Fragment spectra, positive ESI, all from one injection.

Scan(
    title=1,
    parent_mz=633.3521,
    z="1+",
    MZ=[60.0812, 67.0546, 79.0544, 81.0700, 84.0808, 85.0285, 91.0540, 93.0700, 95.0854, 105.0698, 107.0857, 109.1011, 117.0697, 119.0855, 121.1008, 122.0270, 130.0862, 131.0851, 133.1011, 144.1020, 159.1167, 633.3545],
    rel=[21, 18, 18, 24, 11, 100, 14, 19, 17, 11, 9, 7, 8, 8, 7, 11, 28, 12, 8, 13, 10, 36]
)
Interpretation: Small ions: 159.1167 C12H15+, 133.1011 C10H13+, 131.0851 C10H11+, 121.1008 C9H13+, 119.0855 C9H11+, 117.0697 C9H9+, 109.1011 C8H13+, 107.0857 C8H11+, 105.0698 C8H9+, 95.0854 C7H11+, 93.0700 C7H9+, 91.0540 C7H7+, 85.0285 C4H5O2+, 84.0808 C5H10N+, 81.0700 C6H9+, 79.0544 C6H7+, 67.0546 C5H7+, 60.0812 C3H10N+. Often a marker: 85.0285 (the acylcarnitine marker); isomers are possible. RT 4.8 min.

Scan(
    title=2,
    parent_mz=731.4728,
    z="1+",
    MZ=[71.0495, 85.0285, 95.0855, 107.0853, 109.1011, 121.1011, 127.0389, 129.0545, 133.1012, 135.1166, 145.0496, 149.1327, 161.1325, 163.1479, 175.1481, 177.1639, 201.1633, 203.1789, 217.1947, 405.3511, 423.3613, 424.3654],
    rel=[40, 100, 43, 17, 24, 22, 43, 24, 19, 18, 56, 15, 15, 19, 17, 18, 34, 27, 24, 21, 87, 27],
    annotation=["C4H7O+", "C4H5O2+", "C7H11+", "C8H11+", "C8H13+", "C9H13+", "C6H7O3+", "C6H9O3+", "C10H13+", "C10H15+", "C6H9O4+", "C11H17+", "C12H17+", "C12H19+", "C13H19+", "C13H21+", "C15H21+", "C15H23+", "C16H25+", "C30H45+", "C30H47O+", ""]
)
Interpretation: Best ion formula, uncertain: C42H67O10+. RT 4.7 min.

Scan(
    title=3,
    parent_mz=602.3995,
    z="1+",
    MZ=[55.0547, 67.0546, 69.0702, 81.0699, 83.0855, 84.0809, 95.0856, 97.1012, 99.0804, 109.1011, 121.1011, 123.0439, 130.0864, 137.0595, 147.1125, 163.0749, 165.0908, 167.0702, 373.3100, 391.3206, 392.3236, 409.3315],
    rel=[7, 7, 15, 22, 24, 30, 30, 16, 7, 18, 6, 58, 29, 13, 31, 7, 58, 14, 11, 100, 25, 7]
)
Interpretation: Small ions: 147.1125 C6H15N2O2+, 130.0864 C6H12NO2+, 121.1011 C9H13+, 109.1011 C8H13+, 97.1012 C7H13+, 95.0856 C7H11+, 84.0809 C5H10N+, 83.0855 C6H11+, 81.0699 C6H9+, 69.0702 C5H9+, 67.0546 C5H7+, 55.0547 C4H7+. Often a marker: 84.0809 (lysine or pipecolate immonium); isomers are possible. RT 4.9 min.

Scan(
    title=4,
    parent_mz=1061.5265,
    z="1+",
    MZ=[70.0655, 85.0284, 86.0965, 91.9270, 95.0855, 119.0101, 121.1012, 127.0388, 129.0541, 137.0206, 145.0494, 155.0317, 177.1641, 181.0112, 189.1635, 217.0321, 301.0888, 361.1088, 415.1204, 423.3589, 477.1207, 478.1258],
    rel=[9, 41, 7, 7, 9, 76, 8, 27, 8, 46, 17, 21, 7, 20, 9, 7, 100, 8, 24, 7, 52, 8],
    annotation=["", "C4H5O2+", "", "", "C7H11+", "C5H4NaO2+", "C9H13+", "C6H7O3+", "C6H9O3+", "C5H6NaO3+", "C6H9O4+", "C5H8NaO4+", "C13H21+", "C6H6NaO5+", "C14H21+", "C6H10NaO7+", "C11H18NaO8+", "", "C16H24NaO11+", "C28H48NaO+", "", ""]
)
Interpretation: Tentatively 3-Rha(1-2)Ara(1-2)GluA-22-DDMP Soyasaponenol B (NMR), CC1=C(O)C(=O)CC(OC2CC(C)(C)CC3C4=CCC5C6(C)CCC(OC7OC(C(=O)O)C(O)C(O)C7OC7OCC(O)C(O)C7OC7OC(C)C(O)C(O)C7O)C(C)(CO)C6CCC5(C)C4(C)CCC23C)O1 or a related isomer (C53H82O20, [M+Na]+). Class: Organooxygen compounds. RT 4.7 min.
Ranked candidates for C53H82O20 [M+Na]+: 3-Rha(1-2)Ara(1-2)GluA-22-DDMP Soyasaponenol B (NMR), CC1=C(O)C(=O)CC(OC2CC(C)(C)CC3C4=CCC5C6(C)CCC(OC7OC(C(=O)O)C(O)C(O)C7OC7OCC(O)C(O)C7OC7OC(C)C(O)C(O)C7O)C(C)(CO)C6CCC5(C)C4(C)CCC23C)O1, p=0.52; something else, p=0.48

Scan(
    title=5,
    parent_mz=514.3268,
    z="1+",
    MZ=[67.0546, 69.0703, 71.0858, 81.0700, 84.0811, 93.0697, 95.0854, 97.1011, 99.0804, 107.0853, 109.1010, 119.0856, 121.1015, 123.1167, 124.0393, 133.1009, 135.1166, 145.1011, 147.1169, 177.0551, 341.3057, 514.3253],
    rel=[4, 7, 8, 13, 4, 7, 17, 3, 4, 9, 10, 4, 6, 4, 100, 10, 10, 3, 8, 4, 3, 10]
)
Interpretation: Formula candidates: C27H49NO6P+ (100% of fragment height). Small ions: 147.1169 C11H15+, 135.1166 C10H15+, 133.1009 C10H13+, 121.1015 C9H13+, 109.1010 C8H13+, 107.0853 C8H11+, 95.0854 C7H11+, 93.0697 C7H9+, 81.0700 C6H9+, 71.0858 C5H11+, 69.0703 C5H9+. RT 4.9 min.

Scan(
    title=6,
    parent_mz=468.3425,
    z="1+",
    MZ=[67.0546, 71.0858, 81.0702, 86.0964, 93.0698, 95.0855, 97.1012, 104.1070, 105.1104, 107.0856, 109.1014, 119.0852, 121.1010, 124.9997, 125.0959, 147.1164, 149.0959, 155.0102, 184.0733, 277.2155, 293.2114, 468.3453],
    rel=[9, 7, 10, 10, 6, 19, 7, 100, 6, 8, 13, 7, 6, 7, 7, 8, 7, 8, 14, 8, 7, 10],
    annotation=["C5H7+", "C5H11+", "C6H9+", "C5H12N+", "C7H9+", "C7H11+", "C7H13+", "C5H14NO+", "", "C8H11+", "C8H13+", "C9H11+", "C9H13+", "C2H6O4P+", "C8H13O+", "C11H15+", "C10H13O+", "C3H8O5P+", "C5H15NO4P+", "", "", "precursor"]
)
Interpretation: Tentatively the lipid LPC O-15:0 (C23H50NO6P, [M+H]+). This scan alone may not settle the call. RT 5.1 min.

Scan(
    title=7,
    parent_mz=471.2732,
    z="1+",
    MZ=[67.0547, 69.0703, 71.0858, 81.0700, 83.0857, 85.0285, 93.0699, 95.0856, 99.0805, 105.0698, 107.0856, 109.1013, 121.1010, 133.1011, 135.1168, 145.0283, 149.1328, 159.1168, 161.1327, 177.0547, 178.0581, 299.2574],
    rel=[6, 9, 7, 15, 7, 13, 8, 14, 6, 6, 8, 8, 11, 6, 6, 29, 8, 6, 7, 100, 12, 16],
    annotation=["C5H7+", "C5H9+", "C5H11+", "C6H9+", "C6H11+", "C4H5O2+", "C7H9+", "C7H11+", "C6H11O+", "C8H9+", "C8H11+", "C8H13+", "C9H13+", "C10H13+", "C10H15+", "C9H5O2+", "C11H17+", "C12H15+", "C12H17+", "C10H9O3+", "", ""]
)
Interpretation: C28H39O6+; most likely C28H38O6 as [M+H]+. No structure assigned. RT 5.1 min.

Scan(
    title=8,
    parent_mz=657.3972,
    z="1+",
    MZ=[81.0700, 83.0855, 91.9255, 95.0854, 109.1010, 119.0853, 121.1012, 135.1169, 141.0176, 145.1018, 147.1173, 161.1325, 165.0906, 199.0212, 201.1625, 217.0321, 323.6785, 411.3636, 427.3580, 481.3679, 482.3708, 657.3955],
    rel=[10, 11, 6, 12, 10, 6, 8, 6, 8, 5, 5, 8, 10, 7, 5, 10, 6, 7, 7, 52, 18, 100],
    annotation=["C6H9+", "C6H11+", "", "C7H11+", "C8H13+", "C9H11+", "C9H13+", "C10H15+", "C6H5O4+", "C11H13+", "C11H15+", "C12H17+", "C10H13O2+", "C6H8NaO6+", "", "C6H10NaO7+", "", "C29H47O+", "C29H47O2+", "", "", "precursor"]
)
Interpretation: Best ion formula, uncertain: C36H58NaO9+. RT 4.8 min.

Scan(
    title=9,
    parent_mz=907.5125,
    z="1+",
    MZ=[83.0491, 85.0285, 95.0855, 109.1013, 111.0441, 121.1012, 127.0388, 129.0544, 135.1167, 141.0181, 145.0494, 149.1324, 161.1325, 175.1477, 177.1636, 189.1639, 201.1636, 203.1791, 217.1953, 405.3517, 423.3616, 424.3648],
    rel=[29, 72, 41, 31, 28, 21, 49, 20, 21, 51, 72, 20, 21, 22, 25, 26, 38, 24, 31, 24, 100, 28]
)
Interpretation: Small ions: 161.1325 C12H17+, 149.1324 C11H17+, 135.1167 C10H15+, 121.1012 C9H13+, 109.1013 C8H13+, 95.0855 C7H11+, 85.0285 C4H5O2+. RT 4.7 min.

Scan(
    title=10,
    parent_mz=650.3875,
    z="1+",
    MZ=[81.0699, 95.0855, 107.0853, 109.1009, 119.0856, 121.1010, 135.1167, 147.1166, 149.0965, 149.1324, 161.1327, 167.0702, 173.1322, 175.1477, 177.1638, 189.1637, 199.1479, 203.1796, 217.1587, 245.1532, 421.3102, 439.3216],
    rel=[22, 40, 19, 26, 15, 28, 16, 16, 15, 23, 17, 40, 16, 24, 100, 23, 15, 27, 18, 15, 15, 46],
    annotation=["C6H9+", "C7H11+", "C8H11+", "C8H13+", "C9H11+", "C9H13+", "C10H15+", "C11H15+", "C10H13O+", "C11H17+", "C12H17+", "C9H11O3+", "C13H17+", "C13H19+", "C13H21+", "C14H21+", "C15H19+", "C15H23+", "C15H21O+", "C16H21O2+", "C29H41O2+", "C29H43O3+"]
)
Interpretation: C35H56NO10+; most likely C35H52O10 as [M+NH4]+. No structure assigned. RT 5.1 min.

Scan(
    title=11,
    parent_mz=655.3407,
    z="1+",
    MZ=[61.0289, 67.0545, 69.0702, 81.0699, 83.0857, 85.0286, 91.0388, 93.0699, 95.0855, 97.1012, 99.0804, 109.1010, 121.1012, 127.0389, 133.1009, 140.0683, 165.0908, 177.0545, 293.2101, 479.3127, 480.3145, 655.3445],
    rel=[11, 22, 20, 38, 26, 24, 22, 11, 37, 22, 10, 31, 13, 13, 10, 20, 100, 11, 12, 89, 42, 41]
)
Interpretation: Small ions: 133.1009 C10H13+, 121.1012 C9H13+, 109.1010 C8H13+, 97.1012 C7H13+, 95.0855 C7H11+, 93.0699 C7H9+, 91.0388 C3H7O3+, 85.0286 C4H5O2+, 83.0857 C6H11+, 81.0699 C6H9+, 69.0702 C5H9+, 67.0545 C5H7+, 61.0289 C2H5O2+. RT 5.1 min.

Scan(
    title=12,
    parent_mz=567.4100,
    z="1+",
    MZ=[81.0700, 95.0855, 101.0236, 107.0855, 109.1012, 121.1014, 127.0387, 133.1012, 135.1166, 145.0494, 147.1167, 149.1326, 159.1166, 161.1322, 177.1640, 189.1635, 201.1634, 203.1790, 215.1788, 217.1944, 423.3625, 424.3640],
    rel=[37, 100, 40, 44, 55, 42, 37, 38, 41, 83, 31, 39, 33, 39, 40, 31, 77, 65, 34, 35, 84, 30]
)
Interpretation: Small ions: 161.1322 C12H17+, 159.1166 C12H15+, 149.1326 C11H17+, 147.1167 C11H15+, 135.1166 C10H15+, 133.1012 C10H13+, 121.1014 C9H13+, 109.1012 C8H13+, 107.0855 C8H11+, 101.0236 C4H5O3+, 95.0855 C7H11+, 81.0700 C6H9+. RT 4.8 min.

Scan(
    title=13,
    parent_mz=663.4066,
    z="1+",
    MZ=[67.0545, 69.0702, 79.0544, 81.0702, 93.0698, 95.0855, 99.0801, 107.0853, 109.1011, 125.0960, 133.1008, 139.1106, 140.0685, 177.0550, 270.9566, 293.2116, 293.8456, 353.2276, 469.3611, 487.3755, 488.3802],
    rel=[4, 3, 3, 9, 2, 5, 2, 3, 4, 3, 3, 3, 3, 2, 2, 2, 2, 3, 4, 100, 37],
    annotation=["C5H7+", "", "", "C6H9+", "", "C7H11+", "", "", "C8H13+", "", "", "", "", "", "", "", "", "", "", "C29H52NaO4+ loss of C6H8O6", ""]
)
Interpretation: C35H60NaO10+; most likely C35H60O10 as [M+Na]+. No structure assigned. RT 5.0 min.

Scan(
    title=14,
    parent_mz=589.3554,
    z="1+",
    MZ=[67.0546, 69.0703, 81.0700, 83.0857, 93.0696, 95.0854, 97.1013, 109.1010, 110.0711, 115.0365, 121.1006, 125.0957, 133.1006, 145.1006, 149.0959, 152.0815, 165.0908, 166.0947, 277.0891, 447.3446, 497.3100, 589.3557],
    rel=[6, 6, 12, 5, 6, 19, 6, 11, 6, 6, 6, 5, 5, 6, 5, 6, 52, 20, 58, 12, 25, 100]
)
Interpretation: Small ions: 145.1006 C11H13+, 133.1006 C10H13+, 121.1006 C9H13+, 109.1010 C8H13+, 97.1013 C7H13+, 95.0854 C7H11+, 93.0696 C7H9+, 83.0857 C6H11+, 81.0700 C6H9+, 69.0703 C5H9+, 67.0546 C5H7+. RT 5.0 min.

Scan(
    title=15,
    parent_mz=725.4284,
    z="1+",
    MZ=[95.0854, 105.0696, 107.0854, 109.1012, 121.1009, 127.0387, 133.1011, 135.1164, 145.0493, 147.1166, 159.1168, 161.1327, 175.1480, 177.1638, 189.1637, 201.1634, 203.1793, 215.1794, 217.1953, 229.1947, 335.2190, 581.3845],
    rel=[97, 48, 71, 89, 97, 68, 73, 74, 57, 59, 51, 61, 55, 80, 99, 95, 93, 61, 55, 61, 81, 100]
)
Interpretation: Formula candidates: C42H61O10+ (95% of fragment height). Small ions: 161.1327 C12H17+, 159.1168 C12H15+, 147.1166 C11H15+, 135.1164 C10H15+, 133.1011 C10H13+, 121.1009 C9H13+, 109.1012 C8H13+, 107.0854 C8H11+, 105.0696 C8H9+, 95.0854 C7H11+. RT 4.7 min.

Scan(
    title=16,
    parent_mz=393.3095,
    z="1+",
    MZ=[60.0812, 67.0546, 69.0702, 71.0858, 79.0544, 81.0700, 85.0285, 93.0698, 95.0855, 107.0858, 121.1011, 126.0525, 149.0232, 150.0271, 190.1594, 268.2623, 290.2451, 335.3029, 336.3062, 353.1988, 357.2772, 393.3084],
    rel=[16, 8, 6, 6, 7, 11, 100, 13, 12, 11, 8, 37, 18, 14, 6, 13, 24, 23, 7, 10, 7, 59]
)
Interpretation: Small ions: 121.1011 C9H13+, 107.0858 C8H11+, 95.0855 C7H11+, 93.0698 C7H9+, 85.0285 C4H5O2+, 81.0700 C6H9+, 79.0544 C6H7+, 71.0858 C5H11+, 69.0702 C5H9+, 67.0546 C5H7+, 60.0812 C3H10N+. Often a marker: 85.0285 (the acylcarnitine marker); isomers are possible. RT 4.8 min.

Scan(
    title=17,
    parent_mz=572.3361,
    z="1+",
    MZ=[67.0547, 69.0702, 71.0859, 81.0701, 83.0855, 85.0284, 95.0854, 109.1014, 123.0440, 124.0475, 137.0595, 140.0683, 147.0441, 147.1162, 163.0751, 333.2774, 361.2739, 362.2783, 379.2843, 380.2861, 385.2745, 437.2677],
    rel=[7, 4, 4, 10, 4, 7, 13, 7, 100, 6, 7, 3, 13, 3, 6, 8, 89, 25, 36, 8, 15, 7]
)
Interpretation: Small ions: 109.1014 C8H13+, 95.0854 C7H11+, 85.0284 C4H5O2+, 81.0701 C6H9+, 67.0547 C5H7+. RT 5.0 min.

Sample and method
Species: Mus musculus
Acquired on: Q Exactive
Method: C18 UHPLC, Q Exactive, positive mode
Material: feces
Strain: C57BL/6N
Title: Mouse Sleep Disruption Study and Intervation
Keywords: Sleep Disruption
